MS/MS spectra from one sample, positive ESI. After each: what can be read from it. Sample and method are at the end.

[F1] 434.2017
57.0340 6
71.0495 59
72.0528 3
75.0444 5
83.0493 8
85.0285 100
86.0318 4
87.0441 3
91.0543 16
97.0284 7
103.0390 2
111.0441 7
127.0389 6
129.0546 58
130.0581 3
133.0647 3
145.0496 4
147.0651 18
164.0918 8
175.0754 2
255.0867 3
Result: Tentatively CC1OC(OC2C(OCc3ccccc3)OC(CO)C(O)C2O)C(O)C(O)C1O or a related isomer (C19H28O10, [M+NH4]+). tR 2.0 min.
Assigned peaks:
  57.0340 C3H5O+
  71.0495 C4H7O+
  75.0444 C3H7O2+
  83.0493 C5H7O+
  85.0285 C4H5O2+
  91.0543 C7H7+
  97.0284 C5H5O2+
  111.0441 C6H7O2+
  127.0389 C6H7O3+
  129.0546 C6H9O3+
  147.0651 C6H11O4+
  164.0918 C6H14NO4+
Structure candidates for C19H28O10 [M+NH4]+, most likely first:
  hydrangeifolin I, CC1OC(OCC2OC(OCc3ccccc3)C(O)C(O)C2O)C(O)C(O)C1O, p=0.15
  CC1OC(OC2C(OCc3ccccc3)OC(CO)C(O)C2O)C(O)C(O)C1O, p=0.12
  other, p=0.73

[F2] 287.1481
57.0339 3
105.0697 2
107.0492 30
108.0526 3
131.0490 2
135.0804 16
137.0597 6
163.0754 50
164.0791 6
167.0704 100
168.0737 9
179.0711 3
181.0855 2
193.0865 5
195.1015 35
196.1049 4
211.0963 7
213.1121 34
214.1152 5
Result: Ion C14H23O6+, likely [M+H]+ of C14H22O6; structure open. tR 2.0 min.
Assigned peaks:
  107.0492 C7H7O+
  135.0804 C9H11O+
  137.0597 C8H9O2+
  167.0704 C9H11O3+
  193.0865 C11H13O3+
  195.1015 C11H15O3+
  211.0963 C11H15O4+
  213.1121 C11H17O4+
Structure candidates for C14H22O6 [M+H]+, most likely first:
  COc1cc(CCCO)cc(OC)c1OC(CO)CO, p=0.14
  other, p=0.86

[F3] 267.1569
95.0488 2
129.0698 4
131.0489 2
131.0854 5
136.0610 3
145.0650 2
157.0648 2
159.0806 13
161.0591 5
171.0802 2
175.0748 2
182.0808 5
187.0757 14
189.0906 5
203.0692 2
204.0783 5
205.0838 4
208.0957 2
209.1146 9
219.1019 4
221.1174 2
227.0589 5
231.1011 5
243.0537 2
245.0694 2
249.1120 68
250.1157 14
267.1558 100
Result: Not annotated. tR 2.1 min.

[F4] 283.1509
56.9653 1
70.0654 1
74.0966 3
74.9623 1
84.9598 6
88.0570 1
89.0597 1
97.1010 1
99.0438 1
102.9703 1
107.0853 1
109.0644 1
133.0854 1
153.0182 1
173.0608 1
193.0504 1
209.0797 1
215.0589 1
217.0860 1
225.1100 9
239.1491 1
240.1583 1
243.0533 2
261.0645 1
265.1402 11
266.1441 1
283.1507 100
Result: Ion C13H24NaO5+, likely [M+Na]+ of C13H24O5; structure open. This scan alone may not settle the call. tR 2.1 min.
Assigned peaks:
  89.0597 C4H9O2+
  97.1010 C7H13+
  99.0438 C5H7O2+
  107.0853 C8H11+
  109.0644 C7H9O+
  133.0854 C6H13O3+
  225.1100 C10H18NaO4+
  265.1402 C13H22NaO4+
  283.1507 precursor

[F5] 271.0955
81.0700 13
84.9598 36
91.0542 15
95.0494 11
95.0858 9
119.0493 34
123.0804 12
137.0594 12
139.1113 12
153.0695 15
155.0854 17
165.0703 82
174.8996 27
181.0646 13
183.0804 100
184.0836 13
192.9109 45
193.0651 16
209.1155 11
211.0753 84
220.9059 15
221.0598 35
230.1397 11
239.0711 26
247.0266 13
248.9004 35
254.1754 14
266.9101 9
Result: Tentative formulas, best first: C16H15O4+ (score 0.39, explains 64%). Neutral losses: C2H4O2 to 211.0753. Small ions: 155.0854 C12H11+, 95.0858 C7H11+, 95.0494 C6H7O+, 91.0542 C7H7+, 81.0700 C6H9+. tR 2.2 min.

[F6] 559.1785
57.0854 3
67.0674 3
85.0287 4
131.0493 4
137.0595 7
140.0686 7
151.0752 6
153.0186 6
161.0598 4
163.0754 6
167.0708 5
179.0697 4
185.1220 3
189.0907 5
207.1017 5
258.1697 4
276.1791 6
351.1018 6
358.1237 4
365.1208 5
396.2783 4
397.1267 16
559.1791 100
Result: Ion formula probably C26H32NaO12+. tR 2.2 min.
Assigned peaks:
  85.0287 C4H5O2+
  131.0493 C9H7O+
  137.0595 C8H9O2+
  151.0752 C9H11O2+
  153.0186 C7H5O4+
  161.0598 C10H9O2+
  163.0754 C10H11O2+
  167.0708 C9H11O3+
  179.0697 C10H11O3+
  189.0907 C12H13O2+
  207.1017 C12H15O3+
  365.1208 C16H22NaO8+
  397.1267 C20H22NaO7+
  559.1791 precursor

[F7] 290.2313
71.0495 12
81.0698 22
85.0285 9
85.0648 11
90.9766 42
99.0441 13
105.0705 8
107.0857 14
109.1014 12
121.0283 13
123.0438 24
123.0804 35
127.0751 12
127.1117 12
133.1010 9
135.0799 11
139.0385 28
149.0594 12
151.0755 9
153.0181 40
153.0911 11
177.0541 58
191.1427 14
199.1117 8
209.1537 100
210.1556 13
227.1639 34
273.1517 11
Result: Ion formula probably C15H32NO4+. This scan alone may not settle the call. tR 2.4 min.
Assigned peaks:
  71.0495 C4H7O+
  81.0698 C6H9+
  85.0285 C4H5O2+
  85.0648 C5H9O+
  99.0441 C5H7O2+
  105.0705 C8H9+
  107.0857 C8H11+
  109.1014 C8H13+
  123.0438 C7H7O2+
  123.0804 C8H11O+
  127.0751 C7H11O2+
  127.1117 C8H15O+
  133.1010 C10H13+
  135.0799 C9H11O+
  151.0755 C9H11O2+
  153.0911 C9H13O2+
  191.1427 C13H19O+
  209.1537 C13H21O2+
  227.1639 C13H23O3+

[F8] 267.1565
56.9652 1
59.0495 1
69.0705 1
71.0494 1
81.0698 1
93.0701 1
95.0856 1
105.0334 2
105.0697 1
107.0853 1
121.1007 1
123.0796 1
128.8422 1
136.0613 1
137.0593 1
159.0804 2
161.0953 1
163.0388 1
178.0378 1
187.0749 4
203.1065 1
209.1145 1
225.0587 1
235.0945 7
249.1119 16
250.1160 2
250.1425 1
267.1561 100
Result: The ion is C13H24NaO4+. This ion alone may not settle the call. tR 2.4 min.

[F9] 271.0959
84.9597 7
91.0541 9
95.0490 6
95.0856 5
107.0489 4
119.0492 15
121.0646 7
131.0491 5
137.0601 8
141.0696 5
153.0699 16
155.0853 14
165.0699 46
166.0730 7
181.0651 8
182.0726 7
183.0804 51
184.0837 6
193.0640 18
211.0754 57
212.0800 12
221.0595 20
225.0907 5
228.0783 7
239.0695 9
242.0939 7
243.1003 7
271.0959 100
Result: Tentatively COc1cc(C=Cc2ccc(O)c(C=O)c2)ccc1O or a related isomer (C16H14O4, [M+H]+). tR 2.4 min.
Assigned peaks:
  91.0541 C7H7+
  95.0490 C6H7O+
  107.0489 C7H7O+
  119.0492 C8H7O+
  121.0646 C8H9O+
  131.0491 C9H7O+
  137.0601 C8H9O2+
  141.0696 C11H9+
  153.0699 C12H9+
  155.0853 C12H11+
  165.0699 C13H9+
  181.0651 C13H9O+
  182.0726 C13H10O+•
  183.0804 C13H11O+
  193.0640 C14H9O+
  211.0754 C14H11O2+
  221.0595 C15H9O2+
  225.0907 C15H13O2+
  228.0783 C14H12O3+•
  239.0695 C15H11O3+
  242.0939 C15H14O3+•
  243.1003 C15H15O3+
  271.0959 precursor
Structure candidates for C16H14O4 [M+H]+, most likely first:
  COc1cc(C=Cc2ccc(O)c(C=O)c2)ccc1O, p=0.12
  COc1cc(C=Cc2ccc(O)cc2)cc(C=O)c1O (in silico), p=0.05
  other, p=0.83

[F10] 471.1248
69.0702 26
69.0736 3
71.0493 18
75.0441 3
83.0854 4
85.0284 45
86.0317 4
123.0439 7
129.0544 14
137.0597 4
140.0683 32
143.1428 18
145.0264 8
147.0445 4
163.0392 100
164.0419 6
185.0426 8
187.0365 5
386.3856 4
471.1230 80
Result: Small ions: 85.0284 C4H5O2+, 71.0493 C4H7O+, 69.0702 C5H9+. tR 2.6 min.

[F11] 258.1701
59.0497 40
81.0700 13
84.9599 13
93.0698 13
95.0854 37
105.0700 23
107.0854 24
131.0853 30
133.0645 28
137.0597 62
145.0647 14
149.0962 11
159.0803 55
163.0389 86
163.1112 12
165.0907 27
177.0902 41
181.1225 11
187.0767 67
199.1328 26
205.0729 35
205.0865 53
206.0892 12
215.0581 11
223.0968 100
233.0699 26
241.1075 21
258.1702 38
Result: Ion C13H24NO4+, likely [M+NH4]+ of C13H20O4; structure open. This scan alone may not settle the call. tR 2.6 min.
Assigned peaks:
  59.0497 C3H7O+
  81.0700 C6H9+
  93.0698 C7H9+
  95.0854 C7H11+
  105.0700 C8H9+
  107.0854 C8H11+
  131.0853 C10H11+
  133.0645 C9H9O+
  137.0597 C8H9O2+
  145.0647 C10H9O+
  149.0962 C10H13O+
  159.0803 C11H11O+
  163.1112 C11H15O+
  165.0907 C10H13O2+
  177.0902 C11H13O2+
  181.1225 C11H17O2+
  199.1328 C11H19O3+
  258.1702 precursor

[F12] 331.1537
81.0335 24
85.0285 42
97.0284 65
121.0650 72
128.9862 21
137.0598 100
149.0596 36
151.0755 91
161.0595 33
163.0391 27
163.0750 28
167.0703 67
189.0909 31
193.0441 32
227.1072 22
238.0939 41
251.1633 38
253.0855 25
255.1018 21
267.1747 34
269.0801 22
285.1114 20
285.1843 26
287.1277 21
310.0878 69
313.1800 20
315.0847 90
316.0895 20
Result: Ion C19H23O5+, likely [M+H]+ of C19H22O5; structure open. tR 2.7 min.
Assigned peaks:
  81.0335 C5H5O+
  85.0285 C4H5O2+
  97.0284 C5H5O2+
  121.0650 C8H9O+
  137.0598 C8H9O2+
  149.0596 C9H9O2+
  151.0755 C9H11O2+
  161.0595 C10H9O2+
  163.0391 C9H7O3+
  163.0750 C10H11O2+
  167.0703 C9H11O3+
  189.0909 C12H13O2+
  227.1072 C15H15O2+
  253.0855 C16H13O3+
  255.1018 C16H15O3+
  269.0801 C16H13O4+
  285.1114 C17H17O4+
  287.1277 C17H19O4+

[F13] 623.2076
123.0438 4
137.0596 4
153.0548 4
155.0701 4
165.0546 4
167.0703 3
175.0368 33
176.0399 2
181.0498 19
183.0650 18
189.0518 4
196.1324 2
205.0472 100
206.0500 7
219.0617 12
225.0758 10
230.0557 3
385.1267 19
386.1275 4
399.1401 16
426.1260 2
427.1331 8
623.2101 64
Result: Ion formula probably C31H36NaO12+. tR 3.0 min.
Assigned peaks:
  123.0438 C7H7O2+
  153.0548 C8H9O3+
  165.0546 C9H9O3+
  175.0368 C8H8NaO3+
  181.0498 C9H9O4+
  183.0650 C9H11O4+
  205.0472 C9H10NaO4+
  219.0617 C10H12NaO4+
  225.0758 C11H13O5+
  399.1401 C20H24NaO7+
  623.2101 precursor

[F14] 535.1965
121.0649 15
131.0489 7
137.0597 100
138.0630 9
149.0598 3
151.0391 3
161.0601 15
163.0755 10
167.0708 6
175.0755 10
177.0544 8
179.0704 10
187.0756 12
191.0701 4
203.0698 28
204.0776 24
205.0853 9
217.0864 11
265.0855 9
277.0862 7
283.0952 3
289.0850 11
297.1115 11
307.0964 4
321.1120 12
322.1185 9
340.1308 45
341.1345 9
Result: Ion C30H31O9+, likely [M+H]+ of C30H30O9; structure open. tR 3.2 min.
Assigned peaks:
  121.0649 C8H9O+
  131.0489 C9H7O+
  137.0597 C8H9O2+
  161.0601 C10H9O2+
  163.0755 C10H11O2+
  167.0708 C9H11O3+
  175.0755 C11H11O2+
  177.0544 C10H9O3+
  179.0704 C10H11O3+
  187.0756 C12H11O2+
  203.0698 C12H11O3+
  204.0776 C12H12O3+•
  205.0853 C12H13O3+
  217.0864 C13H13O3+
  265.0855 C17H13O3+
  277.0862 C18H13O3+
  289.0850 C19H13O3+
  297.1115 C18H17O4+
  321.1120 C20H17O4+
  340.1308 C20H20O5+•
Structure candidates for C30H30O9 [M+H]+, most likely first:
  COc1cc(C2Oc3c(OC)cc(C4Oc5c(OC)cc(C=CC=O)cc5C4CO)cc3C2CO)ccc1O, p=0.08
  COc1cc(C=C(CO)Oc2ccc(C3Oc4c(OC)cc(C=CC=O)cc4C3CO)cc2OC)ccc1O (in silico), p=0.06
  COC(=O)C=Cc1ccc(OC(CO)C(Oc2ccc(C=CC(=O)OC)cc2)c2ccc(O)c(OC)c2)cc1, p=0.03
  other, p=0.83

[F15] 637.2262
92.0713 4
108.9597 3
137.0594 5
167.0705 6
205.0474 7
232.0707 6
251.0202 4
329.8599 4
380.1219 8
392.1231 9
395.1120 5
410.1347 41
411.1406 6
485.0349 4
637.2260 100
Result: Ion formula probably C32H38NaO12+. Class: Furanoid lignans. tR 3.2 min.
Assigned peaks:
  137.0594 C8H9O2+
  167.0705 C9H11O3+
  205.0474 C9H10NaO4+
  232.0707 C11H13NaO4+•
  380.1219 C20H21NaO6+•
  392.1231 C21H21NaO6+•
  637.2260 precursor

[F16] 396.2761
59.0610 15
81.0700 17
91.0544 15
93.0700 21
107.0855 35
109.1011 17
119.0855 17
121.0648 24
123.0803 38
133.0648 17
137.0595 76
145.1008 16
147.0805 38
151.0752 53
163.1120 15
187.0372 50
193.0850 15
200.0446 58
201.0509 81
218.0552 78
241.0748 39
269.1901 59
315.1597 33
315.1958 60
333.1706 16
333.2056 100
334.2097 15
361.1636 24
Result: Small ions: 163.1120 C11H15O+, 145.1008 C11H13+, 121.0648 C8H9O+, 119.0855 C9H11+, 109.1011 C8H13+, 107.0855 C8H11+, 93.0700 C7H9+, 91.0544 C7H7+, 81.0700 C6H9+, 59.0610 C2H7N2+. tR 3.2 min.

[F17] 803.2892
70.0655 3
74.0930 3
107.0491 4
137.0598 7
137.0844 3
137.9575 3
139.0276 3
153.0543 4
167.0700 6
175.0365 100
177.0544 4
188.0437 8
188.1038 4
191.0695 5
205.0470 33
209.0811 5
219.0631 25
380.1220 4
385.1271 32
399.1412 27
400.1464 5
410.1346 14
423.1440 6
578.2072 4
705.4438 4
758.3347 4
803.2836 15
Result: Ion C41H48NaO15+, likely [M+Na]+ of C41H48O15; structure open. tR 3.2 min.
Assigned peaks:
  107.0491 C7H7O+
  137.0598 C8H9O2+
  153.0543 C8H9O3+
  167.0700 C9H11O3+
  175.0365 C8H8NaO3+
  177.0544 C10H9O3+
  191.0695 C11H11O3+
  205.0470 C9H10NaO4+
  209.0811 C11H13O4+
  219.0631 C10H12NaO4+
  399.1412 C20H24NaO7+
  423.1440 C24H23O7+
  803.2836 precursor
Structure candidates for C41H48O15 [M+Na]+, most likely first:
  COc1cc(C(O)C(CO)Oc2ccc(C(O)C(CO)Oc3c(OC)cc(C4Oc5c(OC)cc(C=CCO)cc5C4CO)cc3OC)cc2OC)ccc1O (in silico), p=0.21
  other, p=0.79

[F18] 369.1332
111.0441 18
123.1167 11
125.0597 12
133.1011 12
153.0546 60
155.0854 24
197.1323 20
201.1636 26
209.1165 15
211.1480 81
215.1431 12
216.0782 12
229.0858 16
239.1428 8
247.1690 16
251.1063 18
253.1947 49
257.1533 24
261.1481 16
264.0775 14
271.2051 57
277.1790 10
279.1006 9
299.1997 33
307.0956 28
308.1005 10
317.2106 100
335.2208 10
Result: The ion is C21H21O6+. This scan alone may not settle the call. tR 3.2 min.

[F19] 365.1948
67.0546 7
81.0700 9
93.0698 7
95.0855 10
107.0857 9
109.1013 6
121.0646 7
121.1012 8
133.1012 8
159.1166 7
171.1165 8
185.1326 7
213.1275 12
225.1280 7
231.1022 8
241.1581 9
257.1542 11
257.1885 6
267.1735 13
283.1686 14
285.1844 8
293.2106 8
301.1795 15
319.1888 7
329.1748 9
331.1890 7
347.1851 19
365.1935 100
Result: Ion formula probably C20H29O6+. This scan alone may not settle the call. tR 3.3 min.
Assigned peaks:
  67.0546 C5H7+
  81.0700 C6H9+
  93.0698 C7H9+
  95.0855 C7H11+
  107.0857 C8H11+
  109.1013 C8H13+
  121.0646 C8H9O+
  121.1012 C9H13+
  133.1012 C10H13+
  159.1166 C12H15+
  171.1165 C13H15+
  185.1326 C14H17+
  213.1275 C15H17O+
  231.1022 C14H15O3+
  241.1581 C17H21O+
  257.1542 C17H21O2+
  267.1735 C19H23O+
  283.1686 C19H23O2+
  285.1844 C19H25O2+
  293.2106 C18H29O3+
  301.1795 C19H25O3+
  319.1888 C19H27O4+
  329.1748 C20H25O4+
  347.1851 C20H27O5+
  365.1935 precursor

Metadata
Organism or sample type: Mus musculus
MS platform: Q Exactive
Preparation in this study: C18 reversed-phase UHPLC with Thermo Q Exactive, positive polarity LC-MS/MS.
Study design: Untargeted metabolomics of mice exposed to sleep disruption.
This injection: strain: C57BL/6N; treatment: sleep disruption (group not specified); method: C18 reversed-phase UHPLC, positive mode, Q Exactive
Study: ONR MouseStudy
